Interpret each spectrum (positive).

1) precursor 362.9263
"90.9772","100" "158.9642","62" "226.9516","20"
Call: Reads as inorganic or metal-containing ion. It comes off at 11.3 min.

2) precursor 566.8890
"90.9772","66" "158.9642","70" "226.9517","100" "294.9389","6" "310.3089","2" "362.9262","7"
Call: Reads as inorganic or metal-containing ion. It comes off at 11.3 min.

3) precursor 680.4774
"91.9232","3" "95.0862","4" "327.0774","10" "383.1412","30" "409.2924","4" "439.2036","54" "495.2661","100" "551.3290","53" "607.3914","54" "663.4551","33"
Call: Losses from the precursor: NH3 to 663.4551. Likely Tris(2,4-di-tert-butylphenyl)phosphate, CC(C)(C)c1ccc(OP(=O)(Oc2ccc(C(C)(C)C)cc2C(C)(C)C)Oc2ccc(C(C)(C)C)cc2C(C)(C)C)c(C(C)(C)C)c1 (C42H63O4P, [M+NH4]+). It comes off at 11.3 min.
Candidates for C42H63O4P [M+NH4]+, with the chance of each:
Tris(2,4-di-tert-butylphenyl)phosphate, CC(C)(C)c1ccc(OP(=O)(Oc2ccc(C(C)(C)C)cc2C(C)(C)C)Oc2ccc(C(C)(C)C)cc2C(C)(C)C)c(C(C)(C)C)c1 0.83
not listed 0.17

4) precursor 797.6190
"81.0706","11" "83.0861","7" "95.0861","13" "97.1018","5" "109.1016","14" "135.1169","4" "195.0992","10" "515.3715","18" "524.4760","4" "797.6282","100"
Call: By mass alone: 135.1169 C10H15+, 109.1016 C8H13+, 97.1018 C7H13+, 95.0861 C7H11+, 83.0861 C6H11+, 81.0706 C6H9+. No formula scored well. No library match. It comes off at 11.3 min.

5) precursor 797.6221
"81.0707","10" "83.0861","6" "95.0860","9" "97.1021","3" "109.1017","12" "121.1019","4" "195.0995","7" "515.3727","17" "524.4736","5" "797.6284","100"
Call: By mass alone: 121.1019 C9H13+, 109.1017 C8H13+, 97.1021 C7H13+, 95.0860 C7H11+, 83.0861 C6H11+, 81.0707 C6H9+. No formula scored well. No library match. It comes off at 11.3 min.

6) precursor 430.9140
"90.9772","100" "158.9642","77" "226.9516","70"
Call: Likely salt cluster ion: C6H6O12Na7+. It comes off at 11.3 min.

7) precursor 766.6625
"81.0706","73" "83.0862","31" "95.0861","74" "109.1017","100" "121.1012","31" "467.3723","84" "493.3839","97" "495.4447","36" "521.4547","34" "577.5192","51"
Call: By mass alone: 121.1012 C9H13+, 109.1017 C8H13+, 95.0861 C7H11+, 83.0862 C6H11+, 81.0706 C6H9+. No formula scored well. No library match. It comes off at 11.4 min.

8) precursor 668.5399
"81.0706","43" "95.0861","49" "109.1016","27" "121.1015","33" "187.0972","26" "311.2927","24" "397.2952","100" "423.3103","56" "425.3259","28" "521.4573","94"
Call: By mass alone: 121.1015 C9H13+, 109.1016 C8H13+, 95.0861 C7H11+, 81.0706 C6H9+. No formula scored well. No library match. It comes off at 11.4 min.

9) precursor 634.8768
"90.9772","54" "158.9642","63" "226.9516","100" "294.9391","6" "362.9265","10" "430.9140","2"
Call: Reads as inorganic or metal-containing ion. It comes off at 11.4 min.

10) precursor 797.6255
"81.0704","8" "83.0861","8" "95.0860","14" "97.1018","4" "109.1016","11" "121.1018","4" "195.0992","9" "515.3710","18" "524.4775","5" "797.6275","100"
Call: By mass alone: 121.1018 C9H13+, 109.1016 C8H13+, 97.1018 C7H13+, 95.0860 C7H11+, 83.0861 C6H11+, 81.0704 C6H9+. No formula scored well. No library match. It comes off at 11.4 min.

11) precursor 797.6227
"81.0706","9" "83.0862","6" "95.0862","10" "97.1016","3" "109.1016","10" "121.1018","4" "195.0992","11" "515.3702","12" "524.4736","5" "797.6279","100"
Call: By mass alone: 121.1018 C9H13+, 109.1016 C8H13+, 97.1016 C7H13+, 95.0862 C7H11+, 83.0862 C6H11+, 81.0706 C6H9+. No formula scored well. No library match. It comes off at 11.4 min.

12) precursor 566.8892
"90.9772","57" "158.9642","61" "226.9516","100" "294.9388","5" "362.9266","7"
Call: Reads as inorganic or metal-containing ion. It comes off at 11.4 min.

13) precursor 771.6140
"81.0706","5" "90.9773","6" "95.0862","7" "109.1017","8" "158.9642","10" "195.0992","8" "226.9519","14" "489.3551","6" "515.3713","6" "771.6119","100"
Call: By mass alone: 109.1017 C8H13+, 95.0862 C7H11+, 81.0706 C6H9+. No formula scored well. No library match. It comes off at 11.4 min.

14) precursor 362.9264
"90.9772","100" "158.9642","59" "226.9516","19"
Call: Reads as inorganic or metal-containing ion. It comes off at 11.4 min.

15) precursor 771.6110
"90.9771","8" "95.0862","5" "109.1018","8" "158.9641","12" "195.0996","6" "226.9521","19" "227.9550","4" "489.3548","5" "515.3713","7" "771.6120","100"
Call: By mass alone: 109.1018 C8H13+, 95.0862 C7H11+. No formula scored well. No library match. It comes off at 11.4 min.

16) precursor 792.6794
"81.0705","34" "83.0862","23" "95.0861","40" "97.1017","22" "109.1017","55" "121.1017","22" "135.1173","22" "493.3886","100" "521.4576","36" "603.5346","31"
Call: By mass alone: 135.1173 C10H15+, 121.1017 C9H13+, 109.1017 C8H13+, 97.1017 C7H13+, 95.0861 C7H11+, 83.0862 C6H11+, 81.0705 C6H9+. No formula scored well. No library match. It comes off at 11.4 min.

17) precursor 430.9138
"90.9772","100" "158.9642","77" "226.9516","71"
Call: Likely salt cluster ion: C6H6O12Na7+. It comes off at 11.4 min.

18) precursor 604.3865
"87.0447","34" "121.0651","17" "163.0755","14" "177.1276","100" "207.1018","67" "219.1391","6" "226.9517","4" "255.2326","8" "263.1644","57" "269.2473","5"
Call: [M+NH4]+ of C34H50O8; best candidate, uncertain: Cc1cc(CCC(=O)OCCOCCOCCOC(=O)CCc2cc(C)c(O)c(C(C)(C)C)c2)cc(C(C)(C)C)c1O. It comes off at 11.4 min.
Candidates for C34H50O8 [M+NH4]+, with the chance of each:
Cc1cc(CCC(=O)OCCOCCOCCOC(=O)CCc2cc(C)c(O)c(C(C)(C)C)c2)cc(C(C)(C)C)c1O 0.54
not listed 0.46

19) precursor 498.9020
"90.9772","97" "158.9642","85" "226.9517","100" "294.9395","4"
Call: Likely salt cluster ion: C7H3O10F6Na6+. It comes off at 11.5 min.

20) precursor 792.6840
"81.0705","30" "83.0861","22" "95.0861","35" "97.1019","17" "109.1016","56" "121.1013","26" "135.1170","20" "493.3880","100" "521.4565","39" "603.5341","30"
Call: By mass alone: 135.1170 C10H15+, 121.1013 C9H13+, 109.1016 C8H13+, 97.1019 C7H13+, 95.0861 C7H11+, 83.0861 C6H11+, 81.0705 C6H9+. No formula scored well. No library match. It comes off at 11.5 min.

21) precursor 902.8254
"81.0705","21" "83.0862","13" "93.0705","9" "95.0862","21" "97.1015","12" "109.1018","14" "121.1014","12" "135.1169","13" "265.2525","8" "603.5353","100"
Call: By mass alone: 135.1169 C10H15+, 121.1014 C9H13+, 109.1018 C8H13+, 97.1015 C7H13+, 95.0862 C7H11+, 93.0705 C7H9+, 83.0862 C6H11+, 81.0705 C6H9+. No formula scored well. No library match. It comes off at 11.5 min.

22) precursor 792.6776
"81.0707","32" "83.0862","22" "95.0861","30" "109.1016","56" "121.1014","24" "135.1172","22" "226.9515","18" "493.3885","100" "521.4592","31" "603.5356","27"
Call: By mass alone: 135.1172 C10H15+, 121.1014 C9H13+, 109.1016 C8H13+, 95.0861 C7H11+, 83.0862 C6H11+, 81.0707 C6H9+. No formula scored well. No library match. It comes off at 11.5 min.

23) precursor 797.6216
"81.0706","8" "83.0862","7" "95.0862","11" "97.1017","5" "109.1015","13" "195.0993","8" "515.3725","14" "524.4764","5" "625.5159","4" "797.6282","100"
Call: By mass alone: 109.1015 C8H13+, 97.1017 C7H13+, 95.0862 C7H11+, 83.0862 C6H11+, 81.0706 C6H9+. No formula scored well. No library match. It comes off at 11.5 min.

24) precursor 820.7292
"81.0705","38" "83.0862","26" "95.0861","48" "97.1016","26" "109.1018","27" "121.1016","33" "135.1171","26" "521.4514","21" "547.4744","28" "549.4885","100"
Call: By mass alone: 135.1171 C10H15+, 121.1016 C9H13+, 109.1018 C8H13+, 97.1016 C7H13+, 95.0861 C7H11+, 83.0862 C6H11+, 81.0705 C6H9+. No formula scored well. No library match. It comes off at 11.5 min.

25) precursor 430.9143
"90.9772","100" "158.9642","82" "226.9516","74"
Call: Likely salt cluster ion: C6H6O12Na7+. It comes off at 11.5 min.

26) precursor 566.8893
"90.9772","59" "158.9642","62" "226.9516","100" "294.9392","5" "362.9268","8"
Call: Reads as inorganic or metal-containing ion. It comes off at 11.5 min.

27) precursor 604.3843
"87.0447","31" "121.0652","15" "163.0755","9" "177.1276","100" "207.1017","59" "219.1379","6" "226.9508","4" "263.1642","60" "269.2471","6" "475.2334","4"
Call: [M+NH4]+ of C34H50O8; best candidate, uncertain: Cc1cc(CCC(=O)OCCOCCOCCOC(=O)CCc2cc(C)c(O)c(C(C)(C)C)c2)cc(C(C)(C)C)c1O. Likely class: Benzene and substituted derivatives. It comes off at 11.5 min.
Candidates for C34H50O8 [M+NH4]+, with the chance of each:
Cc1cc(CCC(=O)OCCOCCOCCOC(=O)CCc2cc(C)c(O)c(C(C)(C)C)c2)cc(C(C)(C)C)c1O 0.54
not listed 0.46

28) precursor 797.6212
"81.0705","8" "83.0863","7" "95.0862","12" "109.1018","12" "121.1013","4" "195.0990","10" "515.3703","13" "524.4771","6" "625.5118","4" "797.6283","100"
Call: By mass alone: 121.1013 C9H13+, 109.1018 C8H13+, 95.0862 C7H11+, 83.0863 C6H11+, 81.0705 C6H9+. No formula scored well. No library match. It comes off at 11.5 min.

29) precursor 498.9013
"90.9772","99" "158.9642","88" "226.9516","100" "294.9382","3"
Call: Likely salt cluster ion: C7H3O10F6Na6+. It comes off at 11.6 min.

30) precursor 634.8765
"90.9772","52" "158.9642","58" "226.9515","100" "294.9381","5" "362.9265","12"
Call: Reads as inorganic or metal-containing ion. It comes off at 11.6 min.

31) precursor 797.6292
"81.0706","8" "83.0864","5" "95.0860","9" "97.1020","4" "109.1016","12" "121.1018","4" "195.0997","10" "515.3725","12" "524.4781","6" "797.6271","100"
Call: By mass alone: 121.1018 C9H13+, 109.1016 C8H13+, 97.1020 C7H13+, 95.0860 C7H11+, 83.0864 C6H11+, 81.0706 C6H9+. No formula scored well. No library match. It comes off at 11.6 min.

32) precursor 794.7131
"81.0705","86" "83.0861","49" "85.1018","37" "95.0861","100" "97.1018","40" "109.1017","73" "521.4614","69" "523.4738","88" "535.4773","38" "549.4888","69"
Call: By mass alone: 109.1017 C8H13+, 97.1018 C7H13+, 95.0861 C7H11+, 85.1018 C6H13+, 83.0861 C6H11+, 81.0705 C6H9+. No formula scored well. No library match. It comes off at 11.6 min.

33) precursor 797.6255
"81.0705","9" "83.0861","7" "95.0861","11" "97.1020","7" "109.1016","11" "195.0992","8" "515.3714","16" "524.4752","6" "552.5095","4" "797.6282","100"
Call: By mass alone: 109.1016 C8H13+, 97.1020 C7H13+, 95.0861 C7H11+, 83.0861 C6H11+, 81.0705 C6H9+. No formula scored well. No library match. It comes off at 11.6 min.

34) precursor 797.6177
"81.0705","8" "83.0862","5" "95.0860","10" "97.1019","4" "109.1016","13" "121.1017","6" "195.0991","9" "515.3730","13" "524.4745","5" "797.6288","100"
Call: By mass alone: 121.1017 C9H13+, 109.1016 C8H13+, 97.1019 C7H13+, 95.0860 C7H11+, 83.0862 C6H11+, 81.0705 C6H9+. No formula scored well. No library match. It comes off at 11.6 min.

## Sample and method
Instrument: Q Exactive
Method: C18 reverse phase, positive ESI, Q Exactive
Run type: blank
Study: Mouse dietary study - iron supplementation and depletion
Keywords: Dietary study, iron, metals
